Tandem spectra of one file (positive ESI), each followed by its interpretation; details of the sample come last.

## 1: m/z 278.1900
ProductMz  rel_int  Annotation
278.1878  100  precursor
234.1362  4
233.1315  40  C18H17+ (loss of C2H7N)
221.1452  4
219.1168  5  C17H15+ (loss of C3H9N)
206.1075  4
205.1014  4  C16H13+ (loss of C4H11N)
192.0839  5
191.0862  4  C15H11+ (loss of C5H13N)
178.0782  5
162.9984  3
105.0705  9  C8H9+ (loss of C12H15N)
103.0526  6  C8H7+ (loss of C12H17N)
91.0525  15  C7H7+ (loss of C13H17N)
Assignment: The ion is C20H24N+. A better scan would help confirm this. Estimated probability 0.97. Retention 4.5 min.

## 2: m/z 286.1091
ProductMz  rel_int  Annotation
271.0413  7
269.1036  27
268.0977  100  C16H14NO3+ (loss of H2O)
222.8975  7
187.1693  10
184.1066  10
Assignment: Tentatively Coumarin 343, O=C(O)c1cc2cc3c4c(c2oc1=O)CCCN4CCC3 (C16H15NO4, [M+H]+). Class: Coumarins and derivatives. Estimated probability 0.60. Retention 4.6 min.
Possible structures for C16H15NO4 [M+H]+ (probability): Coumarin 343, O=C(O)c1cc2cc3c4c(c2oc1=O)CCCN4CCC3, p=60% | something else, p=40%

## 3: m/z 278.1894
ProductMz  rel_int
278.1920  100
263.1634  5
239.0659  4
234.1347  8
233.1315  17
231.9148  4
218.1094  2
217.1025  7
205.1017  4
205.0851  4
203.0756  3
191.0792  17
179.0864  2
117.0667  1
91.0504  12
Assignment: The ion is C20H24N+. Retention 4.6 min.

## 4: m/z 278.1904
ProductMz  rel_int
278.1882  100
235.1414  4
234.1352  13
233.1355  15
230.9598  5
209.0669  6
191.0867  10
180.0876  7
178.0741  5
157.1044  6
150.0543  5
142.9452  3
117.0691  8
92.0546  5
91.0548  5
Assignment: Best ion formula, uncertain: C20H24N+. Retention 4.6 min.

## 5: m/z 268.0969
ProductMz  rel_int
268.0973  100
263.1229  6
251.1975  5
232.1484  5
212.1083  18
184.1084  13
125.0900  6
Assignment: Tentatively Coumarin 343, O=C(O)c1cc2cc3c4c(c2oc1=O)CCCN4CCC3 (C16H15NO4, [M+H-H2O]+). Retention 4.6 min.

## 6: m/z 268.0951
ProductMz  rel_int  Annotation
268.0961  100  precursor
264.0754  1
245.1546  1
240.0988  2  C15H14NO2+ (loss of CO)
212.1049  8  C14H14NO+ (loss of C2O2)
185.1239  1
184.1133  4  C13H14N+ (loss of C3O3)
172.1151  2
Assignment: The ion is C16H14NO3+. Class: Coumarins and derivatives. Estimated probability 1.00. Retention 4.6 min.
Possible structures (probability): Coumarin 343, O=C(O)c1cc2cc3c4c(c2oc1=O)CCCN4CCC3 as [M+H-H2O]+, p=30% | Cc1cc(=O)oc2c1c(=O)n1c3c(cccc23)CCC1 as [M+H]+, p=4% | something else, p=66%

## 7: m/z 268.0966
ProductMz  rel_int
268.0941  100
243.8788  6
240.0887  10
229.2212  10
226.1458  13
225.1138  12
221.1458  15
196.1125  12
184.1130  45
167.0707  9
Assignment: The ion is C16H14NO3+. A better scan would help confirm this. Retention 4.7 min.

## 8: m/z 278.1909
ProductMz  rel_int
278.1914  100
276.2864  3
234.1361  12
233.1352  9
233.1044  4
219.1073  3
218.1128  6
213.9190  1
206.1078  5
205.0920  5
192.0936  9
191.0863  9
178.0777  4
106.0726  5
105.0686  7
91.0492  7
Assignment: The ion is C20H24N+. Retention 4.7 min.

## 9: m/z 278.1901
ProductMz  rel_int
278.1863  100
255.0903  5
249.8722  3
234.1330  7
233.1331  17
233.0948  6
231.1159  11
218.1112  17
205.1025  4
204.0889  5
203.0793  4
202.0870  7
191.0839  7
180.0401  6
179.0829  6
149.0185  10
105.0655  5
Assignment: The ion is C20H24N+. Retention 4.8 min.

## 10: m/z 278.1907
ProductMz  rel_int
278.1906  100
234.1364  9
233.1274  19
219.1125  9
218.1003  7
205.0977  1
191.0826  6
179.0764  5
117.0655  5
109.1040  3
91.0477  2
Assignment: Best ion formula, uncertain: C20H24N+. Retention 4.8 min.

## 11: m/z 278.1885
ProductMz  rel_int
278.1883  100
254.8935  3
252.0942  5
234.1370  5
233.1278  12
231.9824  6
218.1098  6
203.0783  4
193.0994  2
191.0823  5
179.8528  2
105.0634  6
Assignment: Best ion formula, uncertain: C20H24N+. Retention 4.8 min.

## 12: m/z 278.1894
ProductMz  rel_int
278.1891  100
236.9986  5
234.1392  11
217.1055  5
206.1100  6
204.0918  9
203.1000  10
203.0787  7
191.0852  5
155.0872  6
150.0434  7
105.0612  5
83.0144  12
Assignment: The ion is C20H24N+. A better scan would help confirm this. Retention 4.8 min.

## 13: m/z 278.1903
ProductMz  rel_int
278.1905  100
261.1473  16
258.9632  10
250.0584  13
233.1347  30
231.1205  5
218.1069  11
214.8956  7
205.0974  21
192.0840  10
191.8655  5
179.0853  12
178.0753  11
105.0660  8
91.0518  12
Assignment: The ion is C20H24N+. Retention 4.8 min.

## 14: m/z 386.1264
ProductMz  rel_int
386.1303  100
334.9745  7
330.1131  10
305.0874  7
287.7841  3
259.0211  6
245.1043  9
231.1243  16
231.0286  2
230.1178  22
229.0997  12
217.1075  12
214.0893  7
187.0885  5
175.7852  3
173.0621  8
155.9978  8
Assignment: Formula: undetermined. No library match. Retention 4.8 min.

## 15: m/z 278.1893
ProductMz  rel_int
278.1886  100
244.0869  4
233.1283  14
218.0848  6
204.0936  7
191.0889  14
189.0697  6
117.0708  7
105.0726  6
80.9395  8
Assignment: The ion is C20H24N+. Retention 4.9 min.

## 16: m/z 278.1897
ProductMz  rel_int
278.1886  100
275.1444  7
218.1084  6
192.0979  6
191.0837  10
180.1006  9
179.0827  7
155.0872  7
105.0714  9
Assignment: The ion is C20H24N+. Retention 4.9 min.

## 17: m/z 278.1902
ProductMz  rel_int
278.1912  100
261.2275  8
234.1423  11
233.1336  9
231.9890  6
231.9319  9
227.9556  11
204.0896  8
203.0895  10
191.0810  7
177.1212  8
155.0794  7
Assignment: Best ion formula, uncertain: C20H24N+. Retention 4.9 min.

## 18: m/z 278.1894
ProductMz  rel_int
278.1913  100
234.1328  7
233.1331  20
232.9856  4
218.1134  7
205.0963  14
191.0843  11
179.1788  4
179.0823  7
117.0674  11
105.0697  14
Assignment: The ion is C20H24N+. A better scan would help confirm this. Retention 4.9 min.

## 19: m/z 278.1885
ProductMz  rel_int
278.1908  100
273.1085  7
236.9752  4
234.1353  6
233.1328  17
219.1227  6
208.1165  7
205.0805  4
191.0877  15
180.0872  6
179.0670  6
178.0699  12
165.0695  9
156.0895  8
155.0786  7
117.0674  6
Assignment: The ion is C20H24N+. A better scan would help confirm this. Retention 4.9 min.

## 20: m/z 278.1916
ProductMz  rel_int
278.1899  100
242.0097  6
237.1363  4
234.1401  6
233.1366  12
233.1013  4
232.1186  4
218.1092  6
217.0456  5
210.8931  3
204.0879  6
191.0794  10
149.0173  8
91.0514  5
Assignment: The ion is C20H24N+. A better scan would help confirm this. Retention 4.9 min.

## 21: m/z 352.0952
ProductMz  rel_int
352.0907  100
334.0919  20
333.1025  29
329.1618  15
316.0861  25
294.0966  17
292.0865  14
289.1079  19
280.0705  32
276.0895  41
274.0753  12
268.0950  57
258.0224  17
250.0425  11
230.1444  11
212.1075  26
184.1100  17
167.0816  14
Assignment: Best ion formula, uncertain: C18H19KNO4+. A better scan would help confirm this. Retention 5.1 min.

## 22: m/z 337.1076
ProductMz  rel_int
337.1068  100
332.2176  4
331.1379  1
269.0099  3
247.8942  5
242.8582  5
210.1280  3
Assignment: Best ion formula, uncertain: C18H18NaO5+. Another ion of the same compound would help confirm this. Retention 5.5 min.

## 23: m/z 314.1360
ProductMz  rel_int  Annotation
314.1371  12  precursor
286.1089  19  C16H16NO4+ (loss of C2H4)
286.0868  11
285.1209  7
271.0686  5
269.1023  35
268.0954  100  C16H14NO3+ (loss of C2H6O)
225.0584  10
224.0597  8
221.1149  6  C13H17O3+ (loss of C5H3NO)
185.1118  5
Assignment: Likely Coumarin 314, CCOC(=O)c1cc2cc3c4c(c2oc1=O)CCCN4CCC3 (C18H19NO4, [M+H]+). Class: Coumarins and derivatives. Estimated probability 0.88. Retention 5.5 min.
Possible structures for C18H19NO4 [M+H]+ (probability): Coumarin 314, CCOC(=O)c1cc2cc3c4c(c2oc1=O)CCCN4CCC3, p=88% | something else, p=12%

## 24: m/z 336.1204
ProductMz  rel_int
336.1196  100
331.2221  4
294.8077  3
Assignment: The ion is C18H19NNaO4+. Another ion of the same compound would help confirm this. Retention 5.6 min.

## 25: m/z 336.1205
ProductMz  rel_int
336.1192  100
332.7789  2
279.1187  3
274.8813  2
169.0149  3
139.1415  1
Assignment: The ion is C18H19NNaO4+. Another ion of the same compound would help confirm this. Retention 5.6 min.

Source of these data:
Instrument: maXis
Sample metadata: run type: pooled QC
Dataset: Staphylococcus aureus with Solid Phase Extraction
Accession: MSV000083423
